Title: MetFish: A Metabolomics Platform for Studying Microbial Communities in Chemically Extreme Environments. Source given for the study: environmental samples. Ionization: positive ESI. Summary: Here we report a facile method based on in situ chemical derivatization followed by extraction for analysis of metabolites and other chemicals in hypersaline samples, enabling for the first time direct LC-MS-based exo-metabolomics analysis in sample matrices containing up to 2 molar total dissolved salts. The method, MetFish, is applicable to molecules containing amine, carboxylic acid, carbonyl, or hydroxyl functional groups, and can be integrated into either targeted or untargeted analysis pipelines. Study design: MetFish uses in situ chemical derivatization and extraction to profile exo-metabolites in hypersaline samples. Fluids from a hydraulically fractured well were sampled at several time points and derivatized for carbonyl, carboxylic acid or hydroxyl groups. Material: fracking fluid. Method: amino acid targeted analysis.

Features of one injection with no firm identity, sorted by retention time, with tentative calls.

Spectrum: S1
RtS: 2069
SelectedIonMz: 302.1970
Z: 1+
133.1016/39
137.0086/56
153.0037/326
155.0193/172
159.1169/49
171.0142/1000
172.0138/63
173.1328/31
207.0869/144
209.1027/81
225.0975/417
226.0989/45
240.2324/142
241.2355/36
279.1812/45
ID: Best ion formula, uncertain: C15H28NO5+. The call may need more than this one scan. Much of the strong signal is not assigned to this ion.

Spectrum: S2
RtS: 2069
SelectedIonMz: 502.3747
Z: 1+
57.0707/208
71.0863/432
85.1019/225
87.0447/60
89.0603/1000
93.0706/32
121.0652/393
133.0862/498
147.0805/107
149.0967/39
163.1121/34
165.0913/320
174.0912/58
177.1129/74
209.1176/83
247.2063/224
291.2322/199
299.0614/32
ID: [M+NH4]+ of C27H48O7; a weak lead is CCCCCCCCCc1ccc(OCCOCCOCCOCCOCCOCCO)cc1 or something close to it. Class: Benzene and substituted derivatives. Confidence 0.51.
Annotated peaks: 247.2063 = C17H27O+; 209.1176 = C12H17O3+; 165.0913 = C10H13O2+; 147.0805 = C10H11O+; 121.0652 = C8H9O+; 87.0447 = C4H7O2+; 85.1019 = C6H13+; 71.0863 = C5H11+; 57.0707 = C4H9+
Chance of each structure for C27H48O7 [M+NH4]+: 0.21 CCCCCCC(C)(C)c1ccc(OCCOCCOCCOCCOCCOCCO)cc1; 0.14 CCCCCCCCCc1ccc(OCCOCCOCCOCCOCCOCCO)cc1; 0.65 other

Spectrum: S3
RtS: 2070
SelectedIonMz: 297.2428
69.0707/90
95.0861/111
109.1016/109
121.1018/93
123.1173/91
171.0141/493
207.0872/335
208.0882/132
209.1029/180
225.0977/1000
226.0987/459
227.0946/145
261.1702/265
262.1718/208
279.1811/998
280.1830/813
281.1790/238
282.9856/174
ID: Best ion formula, uncertain: C18H33O3+. Much of the strong signal is not assigned to this ion.

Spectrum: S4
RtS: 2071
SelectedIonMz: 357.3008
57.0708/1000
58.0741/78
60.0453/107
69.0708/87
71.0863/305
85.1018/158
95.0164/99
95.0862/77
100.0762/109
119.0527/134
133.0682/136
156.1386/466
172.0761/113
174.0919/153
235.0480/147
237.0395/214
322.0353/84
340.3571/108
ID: Best ion formula, uncertain: C21H41O4+.

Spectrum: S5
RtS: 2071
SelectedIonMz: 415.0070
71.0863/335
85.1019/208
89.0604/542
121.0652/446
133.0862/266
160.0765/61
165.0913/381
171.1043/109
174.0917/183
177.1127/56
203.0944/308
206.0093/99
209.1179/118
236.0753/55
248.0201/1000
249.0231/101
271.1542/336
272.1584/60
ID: Fragments with one fitting formula: 121.0652 C8H9O+, 89.0604 C4H9O2+, 85.1019 C6H13+, 71.0863 C5H11+. Often a marker: 89.0604 (polyethylene glycol unit); isomers are possible.

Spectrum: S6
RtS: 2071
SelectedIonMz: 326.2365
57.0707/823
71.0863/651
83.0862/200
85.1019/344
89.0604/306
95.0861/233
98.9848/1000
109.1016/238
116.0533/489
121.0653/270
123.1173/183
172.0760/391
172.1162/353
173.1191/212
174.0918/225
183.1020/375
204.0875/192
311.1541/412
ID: Fragments with one fitting formula: 123.1173 C9H15+, 121.0653 C8H9O+, 109.1016 C8H13+, 95.0861 C7H11+, 89.0604 C4H9O2+, 85.1019 C6H13+, 83.0862 C6H11+, 71.0863 C5H11+, 57.0707 C4H9+. Often a marker: 89.0604 (polyethylene glycol unit); isomers are possible.

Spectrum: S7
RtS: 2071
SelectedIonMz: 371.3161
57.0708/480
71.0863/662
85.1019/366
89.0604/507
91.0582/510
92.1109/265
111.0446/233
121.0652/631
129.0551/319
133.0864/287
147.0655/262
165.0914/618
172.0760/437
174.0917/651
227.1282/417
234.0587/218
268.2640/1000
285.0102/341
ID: Ion C22H43O4+, likely [M+H]+ of C22H42O4; structure open.

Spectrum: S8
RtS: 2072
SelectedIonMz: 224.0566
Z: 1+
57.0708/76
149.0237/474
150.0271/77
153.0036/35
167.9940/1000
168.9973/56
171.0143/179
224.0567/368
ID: Ion C11H14NS2+, likely [M+H]+ of C11H13NS2; structure open. Class: Benzothiazoles. Confidence 0.81.
Annotated peaks: 224.0567 = C11H14NS2+ (precursor); 167.9940 = C7H6NS2+ (C4H8 lost); 57.0708 = C4H9+
Chance of each structure for C11H13NS2 [M+H]+: 0.15 Butylcaptax, CCCCSc1nc2ccccc2s1; 0.07 2-tert-butylsulfanyl-1,3-benzothiazole, CC(C)(C)Sc1nc2ccccc2s1; 0.06 2-(2-methylpropylsulfanyl)-1,3-benzothiazole, CC(C)CSc1nc2ccccc2s1; 0.72 other
